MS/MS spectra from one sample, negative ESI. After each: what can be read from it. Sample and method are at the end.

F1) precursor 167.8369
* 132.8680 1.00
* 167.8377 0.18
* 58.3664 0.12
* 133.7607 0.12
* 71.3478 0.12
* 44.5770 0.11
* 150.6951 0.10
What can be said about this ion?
Likely inorganic or metal-containing ion. This scan alone may not settle the call. Elutes at 18.3 min. Energy setting: 77.

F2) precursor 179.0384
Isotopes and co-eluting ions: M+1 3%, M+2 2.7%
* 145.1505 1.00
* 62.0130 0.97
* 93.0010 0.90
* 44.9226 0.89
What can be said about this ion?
Tentative composition C6H11O4S-. Much of the strong signal is not assigned to this ion. Elutes at 18.2 min. Energy setting: 77.

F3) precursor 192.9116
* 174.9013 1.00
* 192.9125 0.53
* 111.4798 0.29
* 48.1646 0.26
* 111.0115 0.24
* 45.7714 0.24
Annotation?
Likely inorganic or metal-containing ion. This scan alone may not settle the call. Elutes at 18.2 min. Energy setting: 77.

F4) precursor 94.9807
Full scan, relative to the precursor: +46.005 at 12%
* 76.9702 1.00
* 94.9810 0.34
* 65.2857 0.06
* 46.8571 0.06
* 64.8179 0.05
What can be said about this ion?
Ion formula CH3O3S-; adduct and structure open. This scan alone may not settle the call. Elutes at 18.2 min. Energy setting: 77.
Peak formulas, by exact mass: 76.9702 = CHO2S- (loss of H2O) | 94.9810 = precursor
Structure candidates for CH4O3S [M-H]-, most likely first: Methanesulfonic acid, CS(=O)(=O)O, p=0.26 | C=S(=O)(O)O, p=0.06 | hydroxymethanesulfinic acid, O=S(O)CO, p=0.03 | other, p=0.65

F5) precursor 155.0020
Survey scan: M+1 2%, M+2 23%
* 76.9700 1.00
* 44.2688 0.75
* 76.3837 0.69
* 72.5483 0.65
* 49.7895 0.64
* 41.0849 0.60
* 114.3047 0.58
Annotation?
Ion formula C3H7O5S-; adduct and structure open. This scan alone may not settle the call. Elutes at 18.3 min. Energy setting: 77.

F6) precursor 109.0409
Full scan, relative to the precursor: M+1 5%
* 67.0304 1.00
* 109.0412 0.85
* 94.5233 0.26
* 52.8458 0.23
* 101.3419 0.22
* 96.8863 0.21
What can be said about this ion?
C5H5N2O-; most likely C5H6N2O as [M-H]-. No structure assigned. This scan alone may not settle the call. Elutes at 18.2 min. Energy setting: 77.
Peak formulas, by exact mass: 67.0304 = C3H3N2- (loss of C2H2O) | 109.0412 = precursor
Structure candidates for C5H6N2O [M-H]-, most likely first: N-[(Z)-2-cyanoethenyl]acetamide, CC(=O)NC=CC#N, p=0.39 | N-(1-cyanoethenyl)acetamide, C=C(C#N)NC(C)=O, p=0.07 | other, p=0.54

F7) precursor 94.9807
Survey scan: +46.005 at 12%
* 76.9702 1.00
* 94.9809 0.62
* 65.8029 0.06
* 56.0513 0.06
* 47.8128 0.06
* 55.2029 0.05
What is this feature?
Ion formula CH3O3S-; adduct and structure open. This scan alone may not settle the call. Elutes at 18.3 min. Energy setting: 77.
Peak formulas, by exact mass: 76.9702 = CHO2S- (loss of H2O) | 94.9809 = precursor
Structure candidates for CH4O3S [M-H]-, most likely first: Methanesulfonic acid, CS(=O)(=O)O, p=0.22 | C=S(=O)(O)O, p=0.06 | hydroxymethanesulfinic acid, O=S(O)CO, p=0.03 | other, p=0.69

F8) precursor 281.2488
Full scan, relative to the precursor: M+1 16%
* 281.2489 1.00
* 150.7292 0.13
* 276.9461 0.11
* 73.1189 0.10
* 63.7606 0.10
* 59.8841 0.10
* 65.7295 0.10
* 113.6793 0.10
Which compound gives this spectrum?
Ion formula C18H33O2-; adduct and structure open. This scan alone may not settle the call. Elutes at 18.3 min. Energy setting: 77.

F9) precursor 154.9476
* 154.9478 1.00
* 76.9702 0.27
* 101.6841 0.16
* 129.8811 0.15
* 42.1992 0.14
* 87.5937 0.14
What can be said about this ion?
Tentative composition C2H3O4S2-. This scan alone may not settle the call. The spectrum may be mixed. Elutes at 18.2 min. Energy setting: 77.

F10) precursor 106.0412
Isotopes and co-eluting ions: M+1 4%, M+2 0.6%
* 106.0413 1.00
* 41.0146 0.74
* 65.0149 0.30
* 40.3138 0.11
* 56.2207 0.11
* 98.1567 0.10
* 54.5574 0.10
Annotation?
C5H4N3-; most likely C5H5N3 as [M-H]-. No structure assigned. Elutes at 18.3 min. Energy setting: 77.
Peak formulas, by exact mass: 65.0149 = C3HN2- (loss of C2H3N) | 106.0413 = precursor
Structure candidates for C5H5N3 [M-H]-, most likely first: 5-ethynyl-1H-imidazol-2-amine, C#Cc1cnc(N)[nH]1, p=0.10 | CC(CC#N)=NC#N (in silico), p=0.04 | other, p=0.86

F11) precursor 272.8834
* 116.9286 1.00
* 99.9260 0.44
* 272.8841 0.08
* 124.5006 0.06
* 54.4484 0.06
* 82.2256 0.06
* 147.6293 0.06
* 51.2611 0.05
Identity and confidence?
Likely inorganic or metal-containing ion. This scan alone may not settle the call. Elutes at 18.2 min. Energy setting: 77.

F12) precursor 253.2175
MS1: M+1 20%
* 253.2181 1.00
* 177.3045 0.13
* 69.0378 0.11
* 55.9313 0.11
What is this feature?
Tentative composition C16H29O2-. This scan alone may not settle the call. Elutes at 18.2 min. Energy setting: 77.

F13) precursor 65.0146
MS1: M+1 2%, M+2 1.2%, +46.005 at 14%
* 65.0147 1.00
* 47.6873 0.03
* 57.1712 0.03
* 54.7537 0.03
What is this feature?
Ion formula C3HN2-; adduct and structure open. This scan alone may not settle the call. Elutes at 18.2 min. Energy setting: 77.

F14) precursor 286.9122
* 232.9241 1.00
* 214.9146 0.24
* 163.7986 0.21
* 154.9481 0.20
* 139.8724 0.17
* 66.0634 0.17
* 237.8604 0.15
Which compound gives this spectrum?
Likely inorganic or metal-containing ion. This scan alone may not settle the call. Elutes at 18.2 min. Energy setting: 77.

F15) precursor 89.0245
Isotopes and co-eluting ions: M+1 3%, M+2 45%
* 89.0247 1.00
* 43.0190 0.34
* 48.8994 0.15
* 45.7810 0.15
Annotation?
Ion formula C3H5O3-; adduct and structure open. This scan alone may not settle the call. Elutes at 18.3 min. Energy setting: 77.
Peak formulas, by exact mass: 43.0190 = C2H3O- (loss of CH2O2) | 89.0247 = precursor

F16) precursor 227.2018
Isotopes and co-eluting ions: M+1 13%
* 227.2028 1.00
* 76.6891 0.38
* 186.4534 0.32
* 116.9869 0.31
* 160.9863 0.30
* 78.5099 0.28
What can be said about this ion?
Ion formula C14H27O2-; adduct and structure open. This scan alone may not settle the call. Much of the strong signal is not assigned to this ion. Elutes at 18.2 min. Energy setting: 77.

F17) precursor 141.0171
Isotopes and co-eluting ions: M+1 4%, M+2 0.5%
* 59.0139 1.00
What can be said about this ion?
Tentative composition C4H6NaO4-. Another ion of the same compound would help confirm this. Elutes at 18.2 min. Energy setting: 77.
Peak formulas, by exact mass: 59.0139 = C2H3O2- (loss of C2H3NaO2)

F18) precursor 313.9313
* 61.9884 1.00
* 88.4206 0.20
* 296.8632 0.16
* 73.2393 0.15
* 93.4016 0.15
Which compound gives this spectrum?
Likely inorganic or metal-containing ion. This scan alone may not settle the call. Elutes at 18.2 min. Energy setting: 77.

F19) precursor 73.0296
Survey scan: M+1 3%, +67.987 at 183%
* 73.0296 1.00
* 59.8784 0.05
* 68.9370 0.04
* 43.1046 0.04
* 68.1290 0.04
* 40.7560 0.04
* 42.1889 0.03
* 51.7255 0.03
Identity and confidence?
Tentative composition C3H5O2-. This scan alone may not settle the call. Elutes at 18.2 min. Energy setting: 77.

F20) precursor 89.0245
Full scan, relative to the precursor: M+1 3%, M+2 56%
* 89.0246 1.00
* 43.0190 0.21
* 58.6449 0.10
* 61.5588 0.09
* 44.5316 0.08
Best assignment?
Ion formula C3H5O3-; adduct and structure open. This scan alone may not settle the call. Elutes at 18.2 min. Energy setting: 77.

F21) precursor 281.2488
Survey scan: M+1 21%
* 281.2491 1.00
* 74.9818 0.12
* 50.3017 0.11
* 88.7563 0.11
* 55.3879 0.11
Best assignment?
Ion formula C18H33O2-; adduct and structure open. This scan alone may not settle the call. Elutes at 18.2 min. Energy setting: 77.

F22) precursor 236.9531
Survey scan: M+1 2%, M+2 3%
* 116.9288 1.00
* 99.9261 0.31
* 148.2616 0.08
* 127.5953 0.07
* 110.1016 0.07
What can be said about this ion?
Likely inorganic or metal-containing ion. This scan alone may not settle the call. Elutes at 18.3 min. Energy setting: 77.

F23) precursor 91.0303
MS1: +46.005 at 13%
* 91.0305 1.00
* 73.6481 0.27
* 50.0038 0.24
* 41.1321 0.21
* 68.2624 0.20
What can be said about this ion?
Ion formula C5H3N2-; adduct and structure open. This scan alone may not settle the call. Elutes at 18.3 min. Energy setting: 77.

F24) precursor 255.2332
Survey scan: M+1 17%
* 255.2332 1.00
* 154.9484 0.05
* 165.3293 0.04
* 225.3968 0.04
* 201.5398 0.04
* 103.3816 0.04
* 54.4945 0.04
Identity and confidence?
Ion formula C16H31O2-; adduct and structure open. This scan alone may not settle the call. Elutes at 18.2 min. Energy setting: 77.

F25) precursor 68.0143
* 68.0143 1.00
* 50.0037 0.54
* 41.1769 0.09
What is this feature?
C3H2NO-; most likely C3H3NO as [M-H]-. No structure assigned. This scan alone may not settle the call. Elutes at 18.2 min. Energy setting: 77.
Peak formulas, by exact mass: 50.0037 = C3N- (loss of H2O) | 68.0143 = precursor
Structure candidates for C3H3NO [M-H]-, most likely first: 2-aminocycloprop-2-en-1-one, Nc1cc1=O, p=0.11 | Propiolamide, C#CC(N)=O, p=0.08 | 3-iminoprop-2-enal, N=C=CC=O, p=0.06 | Isoxazole, c1cnoc1, p=0.03 | other, p=0.72

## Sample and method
Organism: Escherichia coli
MS platform: Thermo Orbitrap Exploris 240
Strain: clinical isolate
Time: 4 h
Material: bacterial cell pellet
Dose: 4x MIC
Title: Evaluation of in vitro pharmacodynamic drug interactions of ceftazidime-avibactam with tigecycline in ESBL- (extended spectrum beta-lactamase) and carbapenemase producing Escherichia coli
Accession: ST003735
